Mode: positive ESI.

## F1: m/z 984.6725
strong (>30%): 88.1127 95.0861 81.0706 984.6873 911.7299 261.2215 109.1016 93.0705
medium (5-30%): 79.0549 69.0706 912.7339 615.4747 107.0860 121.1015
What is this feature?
Low-mass fragments fit 121.1015 C9H13+, 109.1016 C8H13+, 107.0860 C8H11+, 95.0861 C7H11+, 93.0705 C7H9+, 88.1127 C5H14N+, 81.0706 C6H9+, 79.0549 C6H7+, 69.0706 C5H9+. tR 14.9 min.

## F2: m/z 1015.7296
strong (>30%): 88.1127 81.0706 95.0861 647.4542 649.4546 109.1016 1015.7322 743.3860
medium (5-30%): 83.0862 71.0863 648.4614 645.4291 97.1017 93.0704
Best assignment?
Low-mass fragments fit 109.1016 C8H13+, 97.1017 C7H13+, 95.0861 C7H11+, 93.0704 C7H9+, 88.1127 C5H14N+, 83.0862 C6H11+, 81.0706 C6H9+, 71.0863 C5H11+. tR 15.9 min.

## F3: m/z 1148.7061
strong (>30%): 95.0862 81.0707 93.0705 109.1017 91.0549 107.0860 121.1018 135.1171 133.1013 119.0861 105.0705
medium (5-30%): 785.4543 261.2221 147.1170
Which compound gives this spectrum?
Low-mass fragments fit 147.1170 C11H15+, 135.1171 C10H15+, 133.1013 C10H13+, 121.1018 C9H13+, 119.0861 C9H11+, 109.1017 C8H13+, 107.0860 C8H11+, 105.0705 C8H9+, 95.0862 C7H11+, 93.0705 C7H9+, 91.0549 C7H7+, 81.0707 C6H9+. tR 13.2 min.

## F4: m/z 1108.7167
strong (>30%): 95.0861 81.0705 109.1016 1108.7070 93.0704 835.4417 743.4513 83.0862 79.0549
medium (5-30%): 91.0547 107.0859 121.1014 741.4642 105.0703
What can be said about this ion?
Low-mass fragments fit 121.1014 C9H13+, 109.1016 C8H13+, 107.0859 C8H11+, 105.0703 C8H9+, 95.0861 C7H11+, 93.0704 C7H9+, 91.0547 C7H7+, 83.0862 C6H11+, 81.0705 C6H9+, 79.0549 C6H7+. tR 15.1 min.

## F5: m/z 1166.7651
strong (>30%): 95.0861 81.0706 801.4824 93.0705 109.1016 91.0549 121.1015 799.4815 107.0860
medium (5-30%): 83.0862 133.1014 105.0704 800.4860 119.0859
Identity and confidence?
Low-mass fragments fit 133.1014 C10H13+, 121.1015 C9H13+, 119.0859 C9H11+, 109.1016 C8H13+, 107.0860 C8H11+, 105.0704 C8H9+, 95.0861 C7H11+, 93.0705 C7H9+, 91.0549 C7H7+, 83.0862 C6H11+, 81.0706 C6H9+. tR 14.2 min.

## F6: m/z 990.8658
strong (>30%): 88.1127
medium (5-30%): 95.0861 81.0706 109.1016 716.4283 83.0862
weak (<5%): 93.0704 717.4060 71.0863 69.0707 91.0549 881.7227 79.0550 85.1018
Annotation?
Low-mass fragments fit 109.1016 C8H13+, 95.0861 C7H11+, 88.1127 C5H14N+, 83.0862 C6H11+, 81.0706 C6H9+. tR 15.8 min.

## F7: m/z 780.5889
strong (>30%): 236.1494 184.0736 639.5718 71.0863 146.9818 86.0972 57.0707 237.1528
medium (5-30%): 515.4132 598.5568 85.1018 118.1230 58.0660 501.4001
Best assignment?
Tentative composition C45H83NO7P+. Confidence 0.58. tR 13.5 min.
Fragment ions: 57.0707 = C4H9+ | 58.0660 = C3H8N+ | 71.0863 = C5H11+ | 85.1018 = C6H13+ | 86.0972 = C5H12N+ | 118.1230 = C6H16NO+ | 515.4132 = C33H55O4+ | 598.5568 = C40H72NO2+ | 639.5718 = C43H75O3+

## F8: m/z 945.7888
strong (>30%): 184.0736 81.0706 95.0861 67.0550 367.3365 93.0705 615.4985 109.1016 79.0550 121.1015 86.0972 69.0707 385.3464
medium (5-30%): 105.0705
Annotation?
Low-mass fragments fit 121.1015 C9H13+, 109.1016 C8H13+, 105.0705 C8H9+, 95.0861 C7H11+, 93.0705 C7H9+, 86.0972 C5H12N+, 81.0706 C6H9+, 79.0550 C6H7+, 69.0707 C5H9+, 67.0550 C5H7+. tR 14.2 min.

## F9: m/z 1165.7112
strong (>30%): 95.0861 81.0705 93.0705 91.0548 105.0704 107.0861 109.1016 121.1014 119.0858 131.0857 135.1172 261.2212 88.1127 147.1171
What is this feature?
Low-mass fragments fit 147.1171 C11H15+, 135.1172 C10H15+, 131.0857 C10H11+, 121.1014 C9H13+, 119.0858 C9H11+, 109.1016 C8H13+, 107.0861 C8H11+, 105.0704 C8H9+, 95.0861 C7H11+, 93.0705 C7H9+, 91.0548 C7H7+, 88.1127 C5H14N+, 81.0705 C6H9+. tR 13.5 min.

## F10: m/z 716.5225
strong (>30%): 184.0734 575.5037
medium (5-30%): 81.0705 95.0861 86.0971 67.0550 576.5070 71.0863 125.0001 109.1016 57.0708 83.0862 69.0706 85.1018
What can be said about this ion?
Composition C39H75NO8P+; not identified further. Class: Glycerophospholipids. This scan alone may not settle the call. Confidence 0.96. tR 12.6 min.
Fragment ions: 57.0708 = C4H9+ | 67.0550 = C5H7+ | 69.0706 = C5H9+ | 71.0863 = C5H11+ | 81.0705 = C6H9+ | 83.0862 = C6H11+ | 85.1018 = C6H13+ | 86.0971 = C5H12N+ | 95.0861 = C7H11+ | 109.1016 = C8H13+ | 125.0001 = C2H6O4P+ | 575.5037 = C37H67O4+

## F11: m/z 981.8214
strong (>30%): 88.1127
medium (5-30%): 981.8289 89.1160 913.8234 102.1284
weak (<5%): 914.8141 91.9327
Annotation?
Tentative composition C61H114KO6+. Another ion of the same compound would help confirm this. Some main peaks are unassigned, so the spectrum may be mixed. tR 17.7 min.

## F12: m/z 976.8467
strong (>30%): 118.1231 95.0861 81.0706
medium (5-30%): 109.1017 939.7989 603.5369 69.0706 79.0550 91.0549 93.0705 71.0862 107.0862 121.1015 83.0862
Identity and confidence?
Low-mass fragments fit 121.1015 C9H13+, 118.1231 C6H16NO+, 109.1017 C8H13+, 107.0862 C8H11+, 95.0861 C7H11+, 93.0705 C7H9+, 91.0549 C7H7+, 83.0862 C6H11+, 81.0706 C6H9+, 79.0550 C6H7+, 71.0862 C5H11+, 69.0706 C5H9+. tR 16.5 min.

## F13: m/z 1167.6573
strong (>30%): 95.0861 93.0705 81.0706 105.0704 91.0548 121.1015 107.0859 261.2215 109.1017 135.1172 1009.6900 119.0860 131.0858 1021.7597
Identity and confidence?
Low-mass fragments fit 135.1172 C10H15+, 131.0858 C10H11+, 121.1015 C9H13+, 119.0860 C9H11+, 109.1017 C8H13+, 107.0859 C8H11+, 105.0704 C8H9+, 95.0861 C7H11+, 93.0705 C7H9+, 91.0548 C7H7+, 81.0706 C6H9+. tR 13.6 min.

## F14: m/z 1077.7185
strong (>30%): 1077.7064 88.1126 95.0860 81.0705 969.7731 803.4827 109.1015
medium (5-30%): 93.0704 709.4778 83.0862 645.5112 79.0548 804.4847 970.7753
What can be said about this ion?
Low-mass fragments fit 109.1015 C8H13+, 95.0860 C7H11+, 93.0704 C7H9+, 88.1126 C5H14N+, 83.0862 C6H11+, 81.0705 C6H9+, 79.0548 C6H7+. tR 15.0 min.

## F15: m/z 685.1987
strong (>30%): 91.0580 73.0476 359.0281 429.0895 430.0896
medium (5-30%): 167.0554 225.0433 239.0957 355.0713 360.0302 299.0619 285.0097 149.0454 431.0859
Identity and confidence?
Likely siloxane background ion. Confidence 0.95. tR 16.5 min.

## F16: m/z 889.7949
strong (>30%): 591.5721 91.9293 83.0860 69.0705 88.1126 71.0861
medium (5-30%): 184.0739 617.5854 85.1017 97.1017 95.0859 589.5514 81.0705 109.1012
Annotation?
Tentative composition C55H105N2O6+. Another ion of the same compound would help confirm this. Confidence 0.80. tR 17.5 min.
Fragment ions: 69.0705 = C5H9+ | 71.0861 = C5H11+ | 81.0705 = C6H9+ | 83.0860 = C6H11+ | 85.1017 = C6H13+ | 88.1126 = C5H14N+ | 95.0859 = C7H11+ | 97.1017 = C7H13+ | 109.1012 = C8H13+ | 589.5514 = C34H73N2O5+ | 591.5721 = C39H75O3+

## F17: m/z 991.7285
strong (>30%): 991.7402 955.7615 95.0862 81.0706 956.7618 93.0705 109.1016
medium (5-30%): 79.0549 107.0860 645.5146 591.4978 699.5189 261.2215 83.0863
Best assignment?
Low-mass fragments fit 109.1016 C8H13+, 107.0860 C8H11+, 95.0862 C7H11+, 93.0705 C7H9+, 83.0863 C6H11+, 81.0706 C6H9+, 79.0549 C6H7+. tR 13.9 min.

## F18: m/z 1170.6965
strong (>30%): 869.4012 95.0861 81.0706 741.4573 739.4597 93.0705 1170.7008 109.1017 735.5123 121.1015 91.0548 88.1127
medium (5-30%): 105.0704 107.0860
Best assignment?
Low-mass fragments fit 121.1015 C9H13+, 109.1017 C8H13+, 107.0860 C8H11+, 105.0704 C8H9+, 95.0861 C7H11+, 93.0705 C7H9+, 91.0548 C7H7+, 88.1127 C5H14N+, 81.0706 C6H9+. tR 15.0 min.

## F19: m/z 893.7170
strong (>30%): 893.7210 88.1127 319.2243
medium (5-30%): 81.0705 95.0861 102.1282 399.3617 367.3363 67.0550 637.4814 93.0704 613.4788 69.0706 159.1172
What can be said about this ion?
Tentative composition C55H98NaO7+. Confidence 0.86. tR 15.0 min.
Fragment ions: 67.0550 = C5H7+ | 69.0706 = C5H9+ | 81.0705 = C6H9+ | 93.0704 = C7H9+ | 95.0861 = C7H11+ | 159.1172 = C12H15+ | 319.2243 = C18H32NaO3+ | 613.4788 = C37H66NaO5+ | 637.4814 = C39H66NaO5+ | 893.7210 = C55H98NaO7+ (precursor)

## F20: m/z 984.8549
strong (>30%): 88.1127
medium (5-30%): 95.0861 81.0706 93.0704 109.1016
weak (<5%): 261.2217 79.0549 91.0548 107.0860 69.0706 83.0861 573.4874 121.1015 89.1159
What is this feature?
Low-mass fragments fit 109.1016 C8H13+, 95.0861 C7H11+, 93.0704 C7H9+, 88.1127 C5H14N+, 81.0706 C6H9+. tR 15.1 min.

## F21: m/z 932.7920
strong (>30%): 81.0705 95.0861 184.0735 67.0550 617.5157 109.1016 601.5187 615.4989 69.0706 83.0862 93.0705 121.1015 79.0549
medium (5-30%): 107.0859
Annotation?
Low-mass fragments fit 121.1015 C9H13+, 109.1016 C8H13+, 107.0859 C8H11+, 95.0861 C7H11+, 93.0705 C7H9+, 83.0862 C6H11+, 81.0705 C6H9+, 79.0549 C6H7+, 69.0706 C5H9+, 67.0550 C5H7+. tR 14.4 min.

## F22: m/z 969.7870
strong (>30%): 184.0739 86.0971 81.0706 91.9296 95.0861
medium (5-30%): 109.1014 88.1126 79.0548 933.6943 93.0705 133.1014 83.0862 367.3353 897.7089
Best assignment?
Low-mass fragments fit 133.1014 C10H13+, 109.1014 C8H13+, 95.0861 C7H11+, 93.0705 C7H9+, 88.1126 C5H14N+, 86.0971 C5H12N+, 83.0862 C6H11+, 81.0706 C6H9+, 79.0548 C6H7+. tR 13.8 min.

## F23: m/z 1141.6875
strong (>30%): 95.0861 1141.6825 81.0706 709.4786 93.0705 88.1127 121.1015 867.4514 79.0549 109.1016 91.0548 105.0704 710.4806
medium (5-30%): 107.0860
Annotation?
Low-mass fragments fit 121.1015 C9H13+, 109.1016 C8H13+, 107.0860 C8H11+, 105.0704 C8H9+, 95.0861 C7H11+, 93.0705 C7H9+, 91.0548 C7H7+, 88.1127 C5H14N+, 81.0706 C6H9+, 79.0549 C6H7+. tR 14.4 min.

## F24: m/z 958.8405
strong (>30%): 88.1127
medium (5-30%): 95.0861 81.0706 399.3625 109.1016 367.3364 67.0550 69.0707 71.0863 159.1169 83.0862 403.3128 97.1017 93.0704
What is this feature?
Low-mass fragments fit 109.1016 C8H13+, 97.1017 C7H13+, 95.0861 C7H11+, 93.0704 C7H9+, 88.1127 C5H14N+, 83.0862 C6H11+, 81.0706 C6H9+, 71.0863 C5H11+, 69.0707 C5H9+, 67.0550 C5H7+. tR 15.1 min.

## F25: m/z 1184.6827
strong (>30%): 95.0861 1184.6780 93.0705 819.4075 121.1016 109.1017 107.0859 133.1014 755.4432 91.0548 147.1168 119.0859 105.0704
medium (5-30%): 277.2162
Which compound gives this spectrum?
Low-mass fragments fit 133.1014 C10H13+, 121.1016 C9H13+, 119.0859 C9H11+, 109.1017 C8H13+, 107.0859 C8H11+, 105.0704 C8H9+, 95.0861 C7H11+, 93.0705 C7H9+, 91.0548 C7H7+. tR 13.7 min.

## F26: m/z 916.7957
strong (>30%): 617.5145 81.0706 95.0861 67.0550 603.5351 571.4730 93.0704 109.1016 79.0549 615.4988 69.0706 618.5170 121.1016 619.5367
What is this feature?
Tentative composition C57H106NO7+. Confidence 0.53. tR 15.4 min.
Fragment ions: 67.0550 = C5H7+ | 69.0706 = C5H9+ | 79.0549 = C6H7+ | 81.0706 = C6H9+ | 93.0704 = C7H9+ | 95.0861 = C7H11+ | 109.1016 = C8H13+ | 121.1016 = C9H13+ | 571.4730 = C37H63O4+ | 603.5351 = C39H71O4+ | 615.4988 = C39H67O5+ | 617.5145 = C39H69O5+ | 619.5367 = C39H71O5+

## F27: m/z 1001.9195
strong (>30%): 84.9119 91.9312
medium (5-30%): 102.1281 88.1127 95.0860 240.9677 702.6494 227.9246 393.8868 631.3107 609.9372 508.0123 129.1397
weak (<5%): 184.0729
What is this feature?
Tentative composition C63H121N2O6+. Another ion of the same compound would help confirm this. Some main peaks are unassigned, so the spectrum may be mixed. tR 17.6 min.

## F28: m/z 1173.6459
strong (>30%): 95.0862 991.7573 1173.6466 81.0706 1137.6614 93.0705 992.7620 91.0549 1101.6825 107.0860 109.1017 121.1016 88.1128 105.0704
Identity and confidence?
Low-mass fragments fit 121.1016 C9H13+, 109.1017 C8H13+, 107.0860 C8H11+, 105.0704 C8H9+, 95.0862 C7H11+, 93.0705 C7H9+, 91.0549 C7H7+, 88.1128 C5H14N+, 81.0706 C6H9+. tR 14.1 min.

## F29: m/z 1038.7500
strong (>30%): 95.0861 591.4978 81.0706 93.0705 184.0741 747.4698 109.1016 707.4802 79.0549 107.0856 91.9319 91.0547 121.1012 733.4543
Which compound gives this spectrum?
Low-mass fragments fit 121.1012 C9H13+, 109.1016 C8H13+, 107.0856 C8H11+, 95.0861 C7H11+, 93.0705 C7H9+, 91.0547 C7H7+, 81.0706 C6H9+, 79.0549 C6H7+. tR 13.0 min.

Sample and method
Sample origin: Homo sapiens
Mass spectrometer: Q-Exactive
Preparation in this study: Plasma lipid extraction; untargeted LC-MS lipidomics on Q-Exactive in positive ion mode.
Clinical group: early-stage lung cancer
Method: positive mode LC-MS, Q-Exactive
Material: plasma
Study: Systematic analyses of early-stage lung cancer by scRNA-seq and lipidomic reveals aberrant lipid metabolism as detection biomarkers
